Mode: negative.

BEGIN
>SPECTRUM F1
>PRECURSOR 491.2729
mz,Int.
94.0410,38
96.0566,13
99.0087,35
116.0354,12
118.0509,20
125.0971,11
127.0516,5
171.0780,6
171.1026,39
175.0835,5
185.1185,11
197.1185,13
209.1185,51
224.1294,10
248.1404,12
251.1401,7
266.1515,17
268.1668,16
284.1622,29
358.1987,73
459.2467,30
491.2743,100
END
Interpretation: Neutral losses: CH4O to 459.2467. Small ions: 171.1026 C9H15O3-, 171.0780 C7H11N2O3-, 127.0516 C5H7N2O2-, 125.0971 C8H13O-, 118.0509 C4H8NO3-, 116.0354 C4H6NO3-, 99.0087 C4H3O3-, 96.0566 C4H6N3-, 94.0410 C4H4N3-. Formula: undetermined. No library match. CE 27.5.

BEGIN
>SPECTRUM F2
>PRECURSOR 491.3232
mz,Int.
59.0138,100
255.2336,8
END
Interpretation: Best ion formula, uncertain: C25H47O9-. Confidence 0.66. CE 27.5.
Peak formulas, by exact mass: m/z 59.0138 C2H3O2-; m/z 255.2336 C16H31O2-

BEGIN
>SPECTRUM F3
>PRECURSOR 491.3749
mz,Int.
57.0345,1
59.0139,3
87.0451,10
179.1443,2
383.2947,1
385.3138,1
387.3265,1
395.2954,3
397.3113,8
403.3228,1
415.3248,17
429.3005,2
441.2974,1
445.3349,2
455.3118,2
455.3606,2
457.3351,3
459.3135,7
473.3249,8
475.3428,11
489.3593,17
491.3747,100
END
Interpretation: Best ion formula, uncertain: C30H51O5-. CE 27.5.

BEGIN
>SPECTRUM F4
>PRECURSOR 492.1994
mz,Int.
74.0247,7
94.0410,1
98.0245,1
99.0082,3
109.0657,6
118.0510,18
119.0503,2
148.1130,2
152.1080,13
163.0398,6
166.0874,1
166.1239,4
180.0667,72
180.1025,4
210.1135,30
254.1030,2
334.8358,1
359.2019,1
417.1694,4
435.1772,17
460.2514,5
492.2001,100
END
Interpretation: Small ions: 152.1080 C9H14NO-, 118.0510 C4H8NO3-, 109.0657 C7H9O-, 74.0247 C2H4NO2-. Formula: undetermined. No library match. CE 27.5.

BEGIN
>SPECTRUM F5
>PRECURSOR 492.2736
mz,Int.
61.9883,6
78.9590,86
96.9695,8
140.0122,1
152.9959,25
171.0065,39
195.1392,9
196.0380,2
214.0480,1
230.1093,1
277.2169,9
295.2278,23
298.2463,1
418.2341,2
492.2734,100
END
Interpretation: A weak lead: LPE 18:2;O, C23H44NO8P, [M-H]-. Confidence 0.83. CE 27.5.
Peak formulas, by exact mass: m/z 78.9590 O3P-; m/z 96.9695 H2O4P-; m/z 152.9959 C3H6O5P-; m/z 171.0065 C3H8O6P-; m/z 195.1392 C12H19O2-; m/z 277.2169 C18H29O2-; m/z 295.2278 C18H31O3-; m/z 492.2734 C23H43NO8P- (precursor)

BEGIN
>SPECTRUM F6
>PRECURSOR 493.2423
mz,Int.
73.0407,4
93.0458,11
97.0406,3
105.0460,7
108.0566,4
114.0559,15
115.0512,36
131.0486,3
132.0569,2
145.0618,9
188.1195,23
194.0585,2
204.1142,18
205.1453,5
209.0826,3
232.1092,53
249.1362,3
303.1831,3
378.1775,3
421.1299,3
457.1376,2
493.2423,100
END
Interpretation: Small ions: 145.0618 C5H9N2O3-, 115.0512 C4H7N2O2-, 114.0559 C5H8NO2-, 108.0566 C5H6N3-, 105.0460 C6H5N2-, 97.0406 C4H5N2O-, 93.0458 C5H5N2-, 73.0407 C2H5N2O-. Formula: undetermined. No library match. CE 27.5.

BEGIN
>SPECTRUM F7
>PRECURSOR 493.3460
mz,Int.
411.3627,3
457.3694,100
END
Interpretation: C30H50ClO3-; most likely C30H50O3 as [M+Cl]-. No structure assigned. Confidence 0.76. CE 27.5.
Possible structures for C30H50O3 [M+Cl]- (probability): soyasapogenol B, CC1(C)CC(O)C2(C)CCC3(C)C(=CCC4C5(C)CCC(O)C(C)(CO)C5CCC43C)C2C1 35%; Dihydrobetulinic acid, CC(C)C1CCC2(C(=O)O)CCC3(C)C(CCC4C5(C)CCC(O)C(C)(C)C5CCC43C)C12 8%; Primulagenin A, CC1(C)CCC2(CO)C(O)CC3(C)C(=CCC4C5(C)CCC(O)C(C)(C)C5CCC43C)C2C1 3%; not listed 54%
Peak formulas, by exact mass: m/z 457.3694 C30H49O3- loss of HCl

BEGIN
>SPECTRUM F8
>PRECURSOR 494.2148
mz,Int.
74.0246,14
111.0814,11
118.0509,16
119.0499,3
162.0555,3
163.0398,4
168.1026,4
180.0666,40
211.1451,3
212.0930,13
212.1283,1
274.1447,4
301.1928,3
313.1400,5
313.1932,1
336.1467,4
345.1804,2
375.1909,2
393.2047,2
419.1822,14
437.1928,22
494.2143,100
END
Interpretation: Small ions: 118.0509 C4H8NO3-, 111.0814 C7H11O-, 74.0246 C2H4NO2-. Commonly read as 74.0246 (glycinate), though other structures fit. Candidate ion formulas, none certain: C23H32N3O9- (score 0.24, explains 91%). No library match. CE 27.5.

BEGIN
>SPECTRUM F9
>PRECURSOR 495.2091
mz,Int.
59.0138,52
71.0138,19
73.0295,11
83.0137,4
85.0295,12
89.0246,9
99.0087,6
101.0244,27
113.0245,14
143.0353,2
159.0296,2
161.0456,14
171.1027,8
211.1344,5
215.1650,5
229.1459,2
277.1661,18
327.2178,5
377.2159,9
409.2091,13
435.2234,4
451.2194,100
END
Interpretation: Neutral losses: CO2 to 451.2194, C3H2O3 to 409.2091. Candidate ion formulas, none certain: C21H35O13- (score 0.87, explains 94%). If C21H35O13-: peaks explained: 451.2194 C20H35O11-, 409.2091 C18H33O10-, 327.2178 C18H31O5-, 277.1661 C13H25O6-, 215.1650 C12H23O3-, 211.1344 C12H19O3-, 171.1027 C9H15O3-, 161.0456 C6H9O5-, 113.0245 C5H5O3-, 101.0244 C4H5O3-, 99.0087 C4H3O3-, 89.0246 C3H5O3-, 85.0295 C4H5O2-, 83.0137 C4H3O2-, 73.0295 C3H5O2-, 71.0138 C3H3O2-, 59.0138 C2H3O2-. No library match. CE 27.5.

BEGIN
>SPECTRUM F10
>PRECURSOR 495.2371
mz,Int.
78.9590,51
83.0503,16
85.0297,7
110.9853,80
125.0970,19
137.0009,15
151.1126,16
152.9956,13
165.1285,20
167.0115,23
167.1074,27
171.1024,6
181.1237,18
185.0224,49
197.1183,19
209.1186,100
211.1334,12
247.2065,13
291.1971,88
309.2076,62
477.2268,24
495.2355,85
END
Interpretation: Neutral losses: H2O to 477.2268. Small ions: 165.1285 C11H17O-, 125.0970 C8H13O-, 85.0297 C4H5O2-, 83.0503 C5H7O-. Candidate ion formulas, none certain: C23H36N4O6P- (score 0.41, explains 100%). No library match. CE 27.5.

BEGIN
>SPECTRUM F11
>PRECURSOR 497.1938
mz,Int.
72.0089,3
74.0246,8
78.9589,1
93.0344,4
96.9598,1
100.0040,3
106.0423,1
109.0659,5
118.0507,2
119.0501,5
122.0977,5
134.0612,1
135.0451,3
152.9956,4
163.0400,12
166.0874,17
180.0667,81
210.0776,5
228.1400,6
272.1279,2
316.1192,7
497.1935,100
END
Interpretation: Small ions: 122.0977 C8H12N-, 109.0659 C7H9O-, 74.0246 C2H4NO2-. Candidate ion formulas, none certain: C26H29N2O8- (score 0.16, explains 91%). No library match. CE 27.5.

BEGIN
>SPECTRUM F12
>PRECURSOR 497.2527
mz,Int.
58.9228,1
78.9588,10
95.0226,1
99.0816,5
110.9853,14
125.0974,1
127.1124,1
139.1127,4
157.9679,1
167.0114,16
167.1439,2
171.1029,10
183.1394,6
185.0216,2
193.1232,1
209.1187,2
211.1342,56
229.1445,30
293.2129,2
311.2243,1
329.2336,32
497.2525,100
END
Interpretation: Candidate ion formulas, none certain: C22H42O10P- (score 0.68, explains 91%). Top candidate: [M-H]- of C22H43O10P. If C22H42O10P-: peaks explained: 329.2336 C18H33O5-, 229.1445 C12H21O4-, 211.1342 C12H19O3-, 185.0216 C4H10O6P-, 183.1394 C11H19O2-, 171.1029 C9H15O3-, 167.0114 C4H8O5P-, 139.1127 C9H15O-, 110.9853 CH4O4P-, 99.0816 C6H11O-, 78.9588 O3P-. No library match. CE 27.5.

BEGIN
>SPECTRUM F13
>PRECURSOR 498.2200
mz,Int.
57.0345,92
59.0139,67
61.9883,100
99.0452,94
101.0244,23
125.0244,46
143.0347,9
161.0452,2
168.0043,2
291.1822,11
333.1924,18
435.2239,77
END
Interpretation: Candidate ion formulas, none certain: C20H36NO13- (score 0.73, explains 98%); C21H40NO8S2- (score 0.18, explains 100%). If C20H36NO13-: assigned ions: 333.1924 C16H29O7-, 291.1822 C14H27O6-, 143.0347 C6H7O4-, 125.0244 C6H5O3-, 101.0244 C4H5O3-, 99.0452 C5H7O2-, 59.0139 C2H3O2-, 57.0345 C3H5O-. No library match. CE 27.5.

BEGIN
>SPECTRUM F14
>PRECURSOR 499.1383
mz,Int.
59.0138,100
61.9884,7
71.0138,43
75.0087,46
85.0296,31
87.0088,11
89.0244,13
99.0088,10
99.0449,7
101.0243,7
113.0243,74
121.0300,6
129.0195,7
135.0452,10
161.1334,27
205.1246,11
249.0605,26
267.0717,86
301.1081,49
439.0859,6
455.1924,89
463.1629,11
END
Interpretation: Best ion formula, uncertain: C23H28ClO10-. Confidence 0.59. CE 27.5.
Peak formulas, by exact mass: m/z 59.0138 C2H3O2-; m/z 71.0138 C3H3O2-; m/z 75.0087 C2H3O3-; m/z 85.0296 C4H5O2-; m/z 87.0088 C3H3O3-; m/z 89.0244 C3H5O3-; m/z 99.0088 C4H3O3-; m/z 99.0449 C5H7O2-; m/z 101.0243 C4H5O3-; m/z 113.0243 C5H5O3-; m/z 121.0300 C7H5O2-; m/z 129.0195 C5H5O4-; m/z 135.0452 C8H7O2-; m/z 161.1334 C12H17-; m/z 205.1246 C13H17O2-; m/z 267.0717 C9H15O9-; m/z 301.1081 C17H17O5-; m/z 463.1629 C23H27O10- loss of HCl

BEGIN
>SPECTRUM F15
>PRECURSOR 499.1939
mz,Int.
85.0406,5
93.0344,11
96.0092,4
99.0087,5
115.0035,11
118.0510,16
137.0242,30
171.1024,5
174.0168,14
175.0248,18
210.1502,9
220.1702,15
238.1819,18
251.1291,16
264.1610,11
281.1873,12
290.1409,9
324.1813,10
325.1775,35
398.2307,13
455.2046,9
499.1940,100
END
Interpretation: Neutral losses: CO2 to 455.2046. Small ions: 137.0242 C7H5O3-, 118.0510 C4H8NO3-, 115.0035 C4H3O4-, 99.0087 C4H3O3-, 96.0092 C4H2NO2-, 93.0344 C6H5O-, 85.0406 C3H5N2O-. Commonly read as 137.0242 (hydroxybenzoate), 93.0344 (phenolate), though other structures fit. Candidate ion formulas, none certain: C22H31N2O11- (score 0.23, explains 89%). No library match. CE 27.5.

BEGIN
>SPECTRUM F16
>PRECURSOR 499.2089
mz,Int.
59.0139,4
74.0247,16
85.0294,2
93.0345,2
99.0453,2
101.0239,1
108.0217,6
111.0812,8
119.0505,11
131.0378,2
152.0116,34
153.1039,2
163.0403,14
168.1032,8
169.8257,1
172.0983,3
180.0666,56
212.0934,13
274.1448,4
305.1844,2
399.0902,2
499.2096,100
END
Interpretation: C26H31N2O8-; most likely C26H32N2O8 as [M-H]-. No structure assigned. Confidence 0.70. CE 27.5.
Possible structures for C26H32N2O8 [M-H]- (probability): O=C(CCCCCCC(=O)NC(Cc1ccc(O)cc1)C(=O)O)NC(Cc1ccc(O)cc1)C(=O)O 38%; not listed 62%
Peak formulas, by exact mass: m/z 59.0139 C2H3O2-; m/z 74.0247 C2H4NO2-; m/z 108.0217 C6H4O2-•; m/z 111.0812 C7H11O-; m/z 119.0505 C8H7O-; m/z 152.0116 C7H4O4-•; m/z 163.0403 C9H7O3-; m/z 168.1032 C9H14NO2-; m/z 172.0983 C8H14NO3-; m/z 180.0666 C9H10NO3-; m/z 212.0934 C10H14NO4-; m/z 274.1448 C16H20NO3-; m/z 499.2096 C26H31N2O8- (precursor)

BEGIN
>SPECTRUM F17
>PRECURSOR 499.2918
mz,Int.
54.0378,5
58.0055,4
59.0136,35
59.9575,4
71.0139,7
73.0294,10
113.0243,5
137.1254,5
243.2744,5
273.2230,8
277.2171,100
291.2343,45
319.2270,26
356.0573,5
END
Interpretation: Best ion formula, uncertain: C26H43O9-. Confidence 0.54. CE 27.5.
Peak formulas, by exact mass: m/z 59.0136 C2H3O2-; m/z 71.0139 C3H3O2-; m/z 73.0294 C3H5O2-; m/z 113.0243 C5H5O3-; m/z 273.2230 C19H29O-; m/z 277.2171 C18H29O2-; m/z 291.2343 C19H31O2-

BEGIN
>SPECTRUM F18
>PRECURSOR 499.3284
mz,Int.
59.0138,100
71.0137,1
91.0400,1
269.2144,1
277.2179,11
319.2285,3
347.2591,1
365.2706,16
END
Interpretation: Best ion formula, uncertain: C27H47O8-. Confidence 0.66. CE 27.5.
Peak formulas, by exact mass: m/z 59.0138 C2H3O2-; m/z 277.2179 C18H29O2-; m/z 365.2706 C22H37O4-

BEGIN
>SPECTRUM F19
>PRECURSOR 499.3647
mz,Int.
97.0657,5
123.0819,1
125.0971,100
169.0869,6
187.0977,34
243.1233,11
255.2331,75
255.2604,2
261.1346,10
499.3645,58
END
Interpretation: Best ion formula, uncertain: C28H51O7-. CE 27.5.
Peak formulas, by exact mass: m/z 97.0657 C6H9O-; m/z 125.0971 C8H13O-; m/z 169.0869 C9H13O3-; m/z 187.0977 C9H15O4-; m/z 243.1233 C12H19O5-; m/z 255.2331 C16H31O2-; m/z 261.1346 C12H21O6-; m/z 499.3645 C28H51O7- (precursor)

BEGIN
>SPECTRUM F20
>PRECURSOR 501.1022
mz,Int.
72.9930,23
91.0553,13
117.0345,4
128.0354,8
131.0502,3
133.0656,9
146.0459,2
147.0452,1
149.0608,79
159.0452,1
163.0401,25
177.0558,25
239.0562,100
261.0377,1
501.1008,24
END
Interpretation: Small ions: 128.0354 C5H6NO3-, 91.0553 C7H7-, 72.9930 C2HO3-. Candidate ion formulas, none certain: C18H22N4O11P- (score 0.10, explains 100%). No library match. CE 27.5.

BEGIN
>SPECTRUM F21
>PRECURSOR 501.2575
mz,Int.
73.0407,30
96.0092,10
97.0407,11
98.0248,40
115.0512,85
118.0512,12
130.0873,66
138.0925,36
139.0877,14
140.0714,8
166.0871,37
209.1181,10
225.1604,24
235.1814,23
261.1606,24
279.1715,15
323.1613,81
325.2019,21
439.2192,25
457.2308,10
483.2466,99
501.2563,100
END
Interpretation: Small ions: 139.0877 C7H11N2O-, 138.0925 C8H12NO-, 130.0873 C6H12NO2-, 118.0512 C4H8NO3-, 115.0512 C4H7N2O2-, 98.0248 C4H4NO2-, 97.0407 C4H5N2O-, 96.0092 C4H2NO2-, 73.0407 C2H5N2O-. Candidate ion formulas, none certain: C22H37N4O9- (score 0.18, explains 100%). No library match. CE 27.5.

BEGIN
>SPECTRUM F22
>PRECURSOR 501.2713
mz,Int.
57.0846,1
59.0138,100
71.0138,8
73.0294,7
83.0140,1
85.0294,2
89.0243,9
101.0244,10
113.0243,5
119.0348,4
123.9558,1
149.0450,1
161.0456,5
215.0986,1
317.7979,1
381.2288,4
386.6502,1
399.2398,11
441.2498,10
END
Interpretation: Candidate ion formulas, none certain: C25H41O10- (score 0.72, explains 87%); C26H37N4O6- (score 0.08, explains 82%). If C25H41O10-: peaks explained: 441.2498 C23H37O8-, 399.2398 C21H35O7-, 161.0456 C6H9O5-, 113.0243 C5H5O3-, 101.0244 C4H5O3-, 89.0243 C3H5O3-, 73.0294 C3H5O2-, 71.0138 C3H3O2-, 59.0138 C2H3O2-. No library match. CE 27.5.

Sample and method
Source given for the study: Astragalus membranaceus
Mass spectrometer: Q Exactive
Dataset: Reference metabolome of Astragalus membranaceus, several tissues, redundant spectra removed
